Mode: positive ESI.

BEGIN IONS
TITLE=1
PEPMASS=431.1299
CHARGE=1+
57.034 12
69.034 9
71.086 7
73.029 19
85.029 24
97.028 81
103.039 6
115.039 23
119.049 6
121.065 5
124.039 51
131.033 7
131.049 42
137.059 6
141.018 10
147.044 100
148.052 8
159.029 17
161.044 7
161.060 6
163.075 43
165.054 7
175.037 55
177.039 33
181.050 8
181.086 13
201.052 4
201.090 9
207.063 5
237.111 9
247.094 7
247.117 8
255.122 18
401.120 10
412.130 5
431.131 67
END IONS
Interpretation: Likely formula C20H24O9 ([M+Na]+, ion C20H24NaO9+). A better scan would help confirm this. Estimated probability 0.77. Observed at 2.0 min.
Peak assignments: 431.131: C20H24NaO9+ (precursor); 401.120: C19H22NaO8+ (CH2O lost); 255.122: C13H19O5+ (C7H5NaO4 lost); 247.117: C11H19O6+ (C9H5NaO3 lost); 247.094: C12H16NaO4+ (C8H8O5 lost); 237.111: C13H17O4+ (C7H7NaO5 lost); 207.063: C9H12NaO4+; 201.090: C13H13O2+; 201.052: C10H10NaO3+; 181.086: C10H13O3+; 181.050: C9H9O4+; 177.039: C6H9O6+; 175.037: C8H8NaO3+; 165.054: C9H9O3+; 163.075: C10H11O2+; 161.060: C10H9O2+; 161.044: C6H9O5+; 159.029: C6H7O5+; 147.044: C9H7O2+; 141.018: C6H5O4+; 131.049: C9H7O+; 131.033: C5H7O4+; 119.049: C8H7O+; 115.039: C5H7O3+; 103.039: C4H7O3+; 97.028: C5H5O2+; 85.029: C4H5O2+; 73.029: C3H5O2+; 71.086: C5H11+; 69.034: C4H5O+; 57.034: C3H5O+
Candidates for C20H24O9 [M+Na]+, with the chance of each: 12% COc1cc(C(=O)C(CO)Oc2ccc(C(O)C(O)CO)cc2OC)ccc1O (in silico); 88% none of these

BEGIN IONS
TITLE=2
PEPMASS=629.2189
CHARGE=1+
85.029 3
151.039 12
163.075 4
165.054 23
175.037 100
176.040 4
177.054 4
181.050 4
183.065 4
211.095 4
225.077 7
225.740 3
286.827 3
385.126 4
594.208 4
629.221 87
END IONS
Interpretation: Tentative formulas, best first: C30H38NaO13+ (86% of fragment height). The first would be C30H38O13 as [M+Na]+. Assuming C30H38NaO13+: peaks explained: 225.077 C11H13O5+, 177.054 C10H9O3+, 175.037 C8H8NaO3+, 165.054 C9H9O3+, 151.039 C8H7O3+. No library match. Observed at 2.0 min.

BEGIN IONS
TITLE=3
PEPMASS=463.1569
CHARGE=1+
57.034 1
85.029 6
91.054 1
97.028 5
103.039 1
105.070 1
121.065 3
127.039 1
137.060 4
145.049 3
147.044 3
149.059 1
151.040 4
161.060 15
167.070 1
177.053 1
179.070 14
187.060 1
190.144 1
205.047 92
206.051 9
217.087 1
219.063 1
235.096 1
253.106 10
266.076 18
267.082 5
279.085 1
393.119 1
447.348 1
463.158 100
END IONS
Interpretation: Tentatively COc1cc(C(O)C(CO)Oc2c(OC)cc(C(O)C(O)CO)cc2OC)ccc1O (C21H28O10, [M+Na]+). Estimated probability 0.53. Observed at 2.0 min.
Peak assignments: 463.158: C21H28NaO10+ (precursor); 267.082: C11H16NaO6+ (C10H12O4 lost); 266.076: C11H15NaO6+•; 253.106: C13H17O5+; 205.047: C9H10NaO4+; 179.070: C10H11O3+; 161.060: C10H9O2+; 97.028: C5H5O2+; 85.029: C4H5O2+
Candidates for C21H28O10 [M+Na]+, with the chance of each: 53% COc1cc(C(O)C(CO)Oc2c(OC)cc(C(O)C(O)CO)cc2OC)ccc1O; 47% none of these

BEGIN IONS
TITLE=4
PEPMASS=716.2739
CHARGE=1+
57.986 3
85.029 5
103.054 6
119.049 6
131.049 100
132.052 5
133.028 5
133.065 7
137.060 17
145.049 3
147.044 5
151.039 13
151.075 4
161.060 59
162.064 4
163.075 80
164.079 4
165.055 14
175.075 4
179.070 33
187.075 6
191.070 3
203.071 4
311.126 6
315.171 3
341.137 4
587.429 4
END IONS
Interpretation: Ion formula probably C32H46NO17+. Estimated probability 0.59. Observed at 2.0 min.
Peak assignments: 187.075: C12H11O2+; 179.070: C10H11O3+; 165.055: C9H9O3+; 163.075: C10H11O2+; 161.060: C10H9O2+; 151.039: C8H7O3+; 147.044: C9H7O2+; 133.065: C9H9O+; 133.028: C8H5O2+; 131.049: C9H7O+; 119.049: C8H7O+; 103.054: C8H7+; 85.029: C4H5O2+

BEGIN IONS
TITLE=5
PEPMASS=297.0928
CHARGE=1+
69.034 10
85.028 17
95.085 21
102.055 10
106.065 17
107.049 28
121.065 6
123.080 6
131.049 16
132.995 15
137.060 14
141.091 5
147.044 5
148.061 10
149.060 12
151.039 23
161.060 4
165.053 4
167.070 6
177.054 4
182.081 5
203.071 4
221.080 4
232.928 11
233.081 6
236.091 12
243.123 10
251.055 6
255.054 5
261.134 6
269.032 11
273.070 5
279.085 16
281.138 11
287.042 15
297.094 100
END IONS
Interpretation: Fragments with one fitting formula: 141.091 C8H13O2+, 107.049 C7H7O+, 102.055 C4H8NO2+, 95.085 C7H11+, 85.028 C4H5O2+, 69.034 C4H5O+. No formula scored well. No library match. Observed at 2.0 min.

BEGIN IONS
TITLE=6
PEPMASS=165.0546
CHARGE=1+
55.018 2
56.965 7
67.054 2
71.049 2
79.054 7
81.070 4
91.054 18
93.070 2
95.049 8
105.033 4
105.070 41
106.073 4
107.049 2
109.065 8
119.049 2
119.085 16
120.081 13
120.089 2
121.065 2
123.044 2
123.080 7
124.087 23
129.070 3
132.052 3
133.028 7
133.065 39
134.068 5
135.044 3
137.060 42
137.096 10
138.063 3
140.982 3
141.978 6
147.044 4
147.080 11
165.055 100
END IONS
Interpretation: Mass differences fit CH4O to 133.028, C2H2O3 to 91.054, C3H2O3 to 79.054. Tentative formulas, best first: C9H9O3+ (56% of fragment height). Assuming C9H9O3+: peaks explained: 147.044 C9H7O2+, 135.044 C8H7O2+, 133.028 C8H5O2+, 123.044 C7H7O2+, 119.049 C8H7O+, 109.065 C7H9O+, 107.049 C7H7O+, 105.033 C7H5O+, 95.049 C6H7O+, 93.070 C7H9+, 91.054 C7H7+, 81.070 C6H9+, 79.054 C6H7+, 67.054 C5H7+, 55.018 C3H3O+. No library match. Observed at 2.0 min.

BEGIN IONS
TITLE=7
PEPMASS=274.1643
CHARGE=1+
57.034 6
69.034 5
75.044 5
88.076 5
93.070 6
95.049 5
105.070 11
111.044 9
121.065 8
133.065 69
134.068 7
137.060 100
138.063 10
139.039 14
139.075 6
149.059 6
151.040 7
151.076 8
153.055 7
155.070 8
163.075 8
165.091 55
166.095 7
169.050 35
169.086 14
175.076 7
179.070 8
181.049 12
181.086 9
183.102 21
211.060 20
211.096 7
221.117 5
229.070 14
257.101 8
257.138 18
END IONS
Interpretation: [M+NH4]+ of C13H20O5; a weak lead is 2-[4-(3-Hydroxypropyl)-2-methoxyphenoxy]-1,3-propanediol, COc1cc(CCCO)ccc1OC(CO)CO or something close to it. Estimated probability 0.51. Observed at 2.0 min.
Peak assignments: 257.138: C13H21O5+ (NH3 lost); 221.117: C13H17O3+ (2 H2O + NH3 lost); 211.096: C11H15O4+ (C2H9NO lost); 183.102: C10H15O3+ (C3H9NO2 lost); 181.086: C10H13O3+ (C3H11NO2 lost); 179.070: C10H11O3+ (C3H13NO2 lost); 175.076: C11H11O2+ (C2H13NO3 lost); 169.086: C9H13O3+ (C4H11NO2 lost); 165.091: C10H13O2+ (C3H11NO3 lost); 163.075: C10H11O2+ (C3H13NO3 lost); 155.070: C8H11O3+ (C5H13NO2 lost); 149.059: C9H9O2+ (C4H15NO3 lost); 139.075: C8H11O2+ (C5H13NO3 lost); 139.039: C7H7O3+ (C6H17NO2 lost); 133.065: C9H9O+ (C4H15NO4 lost); 111.044: C6H7O2+ (C7H17NO3 lost); 105.070: C8H9+ (C5H15NO5 lost); 95.049: C6H7O+ (C7H17NO4 lost); 93.070: C7H9+ (C6H15NO5 lost); 75.044: C3H7O2+ (C10H17NO3 lost); 69.034: C4H5O+; 57.034: C3H5O+
Candidates for C13H20O5 [M+NH4]+, with the chance of each: 39% 2-[4-(3-Hydroxypropyl)-2-methoxyphenoxy]-1,3-propanediol, COc1cc(CCCO)ccc1OC(CO)CO; 61% none of these

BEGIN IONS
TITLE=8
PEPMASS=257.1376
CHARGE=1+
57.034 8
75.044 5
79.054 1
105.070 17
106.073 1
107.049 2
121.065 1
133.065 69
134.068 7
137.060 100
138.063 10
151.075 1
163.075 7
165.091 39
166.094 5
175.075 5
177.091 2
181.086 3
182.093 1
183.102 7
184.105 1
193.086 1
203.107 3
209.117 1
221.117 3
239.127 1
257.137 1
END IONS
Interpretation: Tentatively 2-[4-(3-Hydroxypropyl)-2-methoxyphenoxy]-1,3-propanediol, COc1cc(CCCO)ccc1OC(CO)CO (C13H20O5, [M+H]+). Estimated probability 0.65. Observed at 2.0 min.
Peak assignments: 257.137: C13H21O5+ (precursor); 183.102: C10H15O3+ (C3H6O2 lost); 175.075: C11H11O2+ (C2H10O3 lost); 165.091: C10H13O2+ (C3H8O3 lost); 163.075: C10H11O2+ (C3H10O3 lost); 133.065: C9H9O+ (C4H12O4 lost); 105.070: C8H9+ (C5H12O5 lost); 75.044: C3H7O2+ (C10H14O3 lost); 57.034: C3H5O+
Candidates for C13H20O5 [M+H]+, with the chance of each: 65% 2-[4-(3-Hydroxypropyl)-2-methoxyphenoxy]-1,3-propanediol, COc1cc(CCCO)ccc1OC(CO)CO; 35% none of these

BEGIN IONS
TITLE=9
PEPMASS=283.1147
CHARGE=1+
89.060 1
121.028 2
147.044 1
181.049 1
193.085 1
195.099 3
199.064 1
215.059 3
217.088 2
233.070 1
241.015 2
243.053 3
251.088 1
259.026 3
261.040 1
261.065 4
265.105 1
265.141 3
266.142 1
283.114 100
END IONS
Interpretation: Ion formula probably C12H20NaO6+. A better scan would help confirm this. Observed at 2.1 min.

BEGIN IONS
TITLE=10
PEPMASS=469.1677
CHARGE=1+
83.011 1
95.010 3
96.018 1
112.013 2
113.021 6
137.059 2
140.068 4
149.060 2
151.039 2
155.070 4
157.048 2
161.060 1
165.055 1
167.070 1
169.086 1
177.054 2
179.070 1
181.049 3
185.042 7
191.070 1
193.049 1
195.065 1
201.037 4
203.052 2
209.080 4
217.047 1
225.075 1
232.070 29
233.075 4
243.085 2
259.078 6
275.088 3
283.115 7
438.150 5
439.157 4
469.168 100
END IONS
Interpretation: [M+Na]+ of C20H30O11; a weak lead is COc1cc(C=CCO)cc(OC)c1OC(CO)COC1OC(CO)C(O)C(O)C1O or something close to it. Estimated probability 0.61. Observed at 2.1 min.
Peak assignments: 469.168: C20H30NaO11+ (precursor); 439.157: C19H28NaO10+ (CH2O lost); 438.150: C19H27NaO10+•; 283.115: C12H20NaO6+ (C8H10O5 lost); 275.088: C13H16NaO5+ (C7H14O6 lost); 259.078: C9H16NaO7+; 232.070: C11H13NaO4+•; 225.075: C11H13O5+; 217.047: C10H10NaO4+; 203.052: C6H12NaO6+; 201.037: C6H10NaO6+; 195.065: C10H11O4+; 193.049: C10H9O4+; 191.070: C11H11O3+; 185.042: C6H10NaO5+; 181.049: C9H9O4+; 179.070: C10H11O3+; 177.054: C10H9O3+; 169.086: C9H13O3+; 165.055: C9H9O3+; 157.048: C5H10NaO4+; 155.070: C8H11O3+; 151.039: C8H7O3+; 149.060: C9H9O2+; 113.021: C3H6NaO3+; 95.010: C3H4NaO2+; 83.011: C2H4NaO2+
Candidates for C20H30O11 [M+Na]+, with the chance of each: 61% COc1cc(C=CCO)cc(OC)c1OC(CO)COC1OC(CO)C(O)C(O)C1O; 39% none of these

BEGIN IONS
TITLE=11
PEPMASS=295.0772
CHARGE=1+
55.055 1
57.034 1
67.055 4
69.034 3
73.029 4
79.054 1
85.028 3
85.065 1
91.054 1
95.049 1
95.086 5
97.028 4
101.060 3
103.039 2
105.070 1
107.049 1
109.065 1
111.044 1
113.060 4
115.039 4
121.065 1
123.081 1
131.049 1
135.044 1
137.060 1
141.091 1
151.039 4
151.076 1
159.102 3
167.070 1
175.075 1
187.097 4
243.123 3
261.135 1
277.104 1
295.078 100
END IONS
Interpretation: Likely formula C12H16O7 ([M+Na]+, ion C12H16NaO7+). A better scan would help confirm this. Estimated probability 0.78. Observed at 2.1 min.
Peak assignments: 295.078: C12H16NaO7+ (precursor); 187.097: C9H15O4+ (C3HNaO3 lost); 175.075: C11H11O2+ (CH5NaO5 lost); 167.070: C9H11O3+ (C3H5NaO4 lost); 159.102: C8H15O3+ (C4HNaO4 lost); 151.076: C9H11O2+ (C3H5NaO5 lost); 151.039: C8H7O3+ (C4H9NaO4 lost); 141.091: C8H13O2+ (C4H3NaO5 lost); 135.044: C8H7O2+ (C4H9NaO5 lost); 131.049: C9H7O+ (C3H9NaO6 lost); 123.081: C8H11O+ (C4H5NaO6 lost); 115.039: C5H7O3+ (C7H9NaO4 lost); 113.060: C6H9O2+ (C6H7NaO5 lost); 111.044: C6H7O2+ (C6H9NaO5 lost); 109.065: C7H9O+ (C5H7NaO6 lost); 107.049: C7H7O+ (C5H9NaO6 lost); 105.070: C8H9+ (C4H7NaO7 lost); 103.039: C4H7O3+ (C8H9NaO4 lost); 101.060: C5H9O2+ (C7H7NaO5 lost); 97.028: C5H5O2+ (C7H11NaO5 lost); 95.086: C7H11+ (C5H5NaO7 lost); 95.049: C6H7O+; 91.054: C7H7+; 85.065: C5H9O+; 85.028: C4H5O2+; 79.054: C6H7+; 73.029: C3H5O2+; 69.034: C4H5O+; 67.055: C5H7+; 57.034: C3H5O+; 55.055: C4H7+

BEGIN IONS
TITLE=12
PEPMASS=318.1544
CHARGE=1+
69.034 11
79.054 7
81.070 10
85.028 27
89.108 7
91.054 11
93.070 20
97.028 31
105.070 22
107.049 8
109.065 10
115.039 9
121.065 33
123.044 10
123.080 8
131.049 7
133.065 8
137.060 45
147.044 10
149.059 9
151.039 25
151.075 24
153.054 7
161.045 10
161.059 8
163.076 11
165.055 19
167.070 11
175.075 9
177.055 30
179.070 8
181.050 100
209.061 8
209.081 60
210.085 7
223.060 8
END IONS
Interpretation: Likely formula C14H20O7 ([M+NH4]+, ion C14H24NO7+). Estimated probability 0.93. Observed at 2.1 min.
Peak assignments: 223.060: C11H11O5+ (C3H13NO2 lost); 209.081: C11H13O4+ (C3H11NO3 lost); 175.075: C11H11O2+ (C3H13NO5 lost); 167.070: C9H11O3+ (C5H13NO4 lost); 165.055: C9H9O3+ (C5H15NO4 lost); 163.076: C10H11O2+ (C4H13NO5 lost); 161.059: C10H9O2+ (C4H15NO5 lost); 161.045: C6H9O5+ (C8H15NO2 lost); 153.054: C8H9O3+ (C6H15NO4 lost); 151.075: C9H11O2+ (C5H13NO5 lost); 151.039: C8H7O3+ (C6H17NO4 lost); 149.059: C9H9O2+ (C5H15NO5 lost); 147.044: C9H7O2+ (C5H17NO5 lost); 133.065: C9H9O+ (C5H15NO6 lost); 131.049: C9H7O+ (C5H17NO6 lost); 123.080: C8H11O+ (C6H13NO6 lost); 123.044: C7H7O2+ (C7H17NO5 lost); 115.039: C5H7O3+; 109.065: C7H9O+; 107.049: C7H7O+; 105.070: C8H9+; 97.028: C5H5O2+; 93.070: C7H9+; 91.054: C7H7+; 85.028: C4H5O2+; 81.070: C6H9+; 79.054: C6H7+; 69.034: C4H5O+

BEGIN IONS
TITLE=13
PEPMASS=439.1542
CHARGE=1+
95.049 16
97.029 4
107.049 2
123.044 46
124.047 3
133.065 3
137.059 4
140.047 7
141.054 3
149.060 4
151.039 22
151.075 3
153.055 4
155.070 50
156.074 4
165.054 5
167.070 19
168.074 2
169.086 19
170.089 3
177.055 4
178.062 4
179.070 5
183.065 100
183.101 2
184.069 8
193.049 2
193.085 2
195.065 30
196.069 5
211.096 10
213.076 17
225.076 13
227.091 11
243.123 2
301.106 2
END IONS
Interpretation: Tentative formulas, best first: C28H23O5+ (91% of fragment height); C16H27N2O12+ (97% of fragment height). Assuming C28H23O5+: fragments: 225.076 C11H13O5+, 213.076 C10H13O5+, 195.065 C10H11O4+, 183.065 C9H11O4+, 179.070 C10H11O3+, 177.055 C10H9O3+, 169.086 C9H13O3+, 167.070 C9H11O3+, 165.054 C9H9O3+, 155.070 C8H11O3+, 151.039 C8H7O3+, 149.060 C9H9O2+, 123.044 C7H7O2+, 95.049 C6H7O+. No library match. Observed at 2.1 min.

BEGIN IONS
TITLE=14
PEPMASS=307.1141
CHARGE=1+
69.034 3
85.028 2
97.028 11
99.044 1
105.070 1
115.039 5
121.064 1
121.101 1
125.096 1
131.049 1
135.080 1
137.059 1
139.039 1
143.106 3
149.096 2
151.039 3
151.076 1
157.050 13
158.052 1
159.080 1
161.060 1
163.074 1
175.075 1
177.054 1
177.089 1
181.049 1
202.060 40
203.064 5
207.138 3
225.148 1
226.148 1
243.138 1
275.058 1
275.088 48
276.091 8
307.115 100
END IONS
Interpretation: Likely formula C14H20O6 ([M+Na]+, ion C14H20NaO6+). Estimated probability 0.81. Observed at 2.1 min.
Peak assignments: 307.115: C14H20NaO6+ (precursor); 275.088: C13H16NaO5+ (CH4O lost); 202.060: C10H11NaO3+•; 157.050: C7H9O4+ (C7H11NaO2 lost); 151.039: C8H7O3+ (C6H13NaO3 lost); 143.106: C8H15O2+ (C6H5NaO4 lost); 115.039: C5H7O3+ (C9H13NaO3 lost); 97.028: C5H5O2+; 85.028: C4H5O2+; 69.034: C4H5O+

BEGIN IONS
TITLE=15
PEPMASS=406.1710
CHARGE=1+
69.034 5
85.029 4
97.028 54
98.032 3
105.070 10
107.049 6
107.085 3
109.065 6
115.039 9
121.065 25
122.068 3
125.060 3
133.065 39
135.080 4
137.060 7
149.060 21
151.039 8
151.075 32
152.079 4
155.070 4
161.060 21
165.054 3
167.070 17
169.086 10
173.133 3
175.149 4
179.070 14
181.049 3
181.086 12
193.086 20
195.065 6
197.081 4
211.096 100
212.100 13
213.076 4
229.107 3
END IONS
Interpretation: Likely formula C17H24O10 ([M+NH4]+, ion C17H28NO10+). Estimated probability 0.79. Observed at 2.1 min.
Peak assignments: 211.096: C11H15O4+ (C6H13NO6 lost); 195.065: C10H11O4+; 193.086: C11H13O3+; 181.086: C10H13O3+; 179.070: C10H11O3+; 169.086: C9H13O3+; 167.070: C9H11O3+; 161.060: C10H9O2+; 151.075: C9H11O2+; 151.039: C8H7O3+; 149.060: C9H9O2+; 133.065: C9H9O+; 115.039: C5H7O3+; 109.065: C7H9O+; 107.049: C7H7O+; 105.070: C8H9+; 97.028: C5H5O2+; 69.034: C4H5O+

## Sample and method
Organism: Mus musculus
MS platform: Q Exactive
Preparation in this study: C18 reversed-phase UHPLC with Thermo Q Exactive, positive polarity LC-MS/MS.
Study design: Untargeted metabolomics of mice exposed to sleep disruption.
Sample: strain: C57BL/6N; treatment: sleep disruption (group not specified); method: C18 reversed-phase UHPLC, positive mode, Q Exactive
Dataset: ONR MouseStudy
